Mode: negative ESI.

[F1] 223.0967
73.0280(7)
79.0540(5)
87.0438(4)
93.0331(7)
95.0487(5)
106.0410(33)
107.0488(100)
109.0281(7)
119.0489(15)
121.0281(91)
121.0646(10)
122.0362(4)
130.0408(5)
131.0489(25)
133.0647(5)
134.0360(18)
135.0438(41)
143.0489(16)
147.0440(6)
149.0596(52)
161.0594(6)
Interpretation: Composition C12H15O4-; not identified further.

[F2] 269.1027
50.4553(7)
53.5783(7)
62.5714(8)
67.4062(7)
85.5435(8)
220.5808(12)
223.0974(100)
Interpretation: Composition C13H17O6-; not identified further. This ion alone may not settle the call.
Fragment ions: 223.0974: C12H15O4- (loss of CH2O2)

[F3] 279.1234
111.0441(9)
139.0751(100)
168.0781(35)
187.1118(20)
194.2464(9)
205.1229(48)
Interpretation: Composition C15H19O5-; not identified further.

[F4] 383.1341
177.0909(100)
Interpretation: Ion formula probably C18H23O9-.

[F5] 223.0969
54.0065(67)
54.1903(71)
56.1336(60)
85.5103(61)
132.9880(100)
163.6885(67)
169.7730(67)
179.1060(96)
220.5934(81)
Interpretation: Ion formula probably C12H15O4-. Some main peaks are unassigned, so the spectrum may be mixed.

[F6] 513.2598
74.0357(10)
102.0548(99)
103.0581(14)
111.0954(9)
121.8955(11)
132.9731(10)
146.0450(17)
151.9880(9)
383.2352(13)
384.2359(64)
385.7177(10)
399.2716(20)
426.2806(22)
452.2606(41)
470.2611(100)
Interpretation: C28H37N2O7-; most likely C28H38N2O7 as [M-H]-. No structure assigned.

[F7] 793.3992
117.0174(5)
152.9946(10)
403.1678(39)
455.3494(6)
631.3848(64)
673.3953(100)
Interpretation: [M-H]- of C41H62O15; a weak lead is Betavulgaroside IV, CC1(C)CCC2(C(=O)O)CCC3(C)C(=CCC4C5(C)CCC(OC6OC(C(=O)O)C(O)C(OC(OCC(=O)O)C(O)C(=O)O)C6O)C(C)(C)C5CCC43C)C2C1 or something close to it. Class: Prenol lipids.
Fragment ions: 673.3953: C38H57O10-; 631.3848: C36H55O9-
Chance of each structure for C41H62O15 [M-H]-: Betavulgaroside IV, CC1(C)CCC2(C(=O)O)CCC3(C)C(=CCC4C5(C)CCC(OC6OC(C(=O)O)C(O)C(OC(OCC(=O)O)C(O)C(=O)O)C6O)C(C)(C)C5CCC43C)C2C1 (0.62); not listed (0.38)

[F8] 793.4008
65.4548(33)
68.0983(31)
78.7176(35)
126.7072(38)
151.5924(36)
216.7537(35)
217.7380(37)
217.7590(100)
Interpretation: Composition C41H61O15-; not identified further. A better scan would help confirm this. Some main peaks are unassigned, so the spectrum may be mixed.

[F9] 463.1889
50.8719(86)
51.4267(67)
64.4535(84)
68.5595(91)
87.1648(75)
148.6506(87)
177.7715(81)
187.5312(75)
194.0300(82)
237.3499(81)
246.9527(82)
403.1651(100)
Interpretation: Composition C25H32ClO6-; not identified further. A better scan would help confirm this. Some main peaks are unassigned, so the spectrum may be mixed.
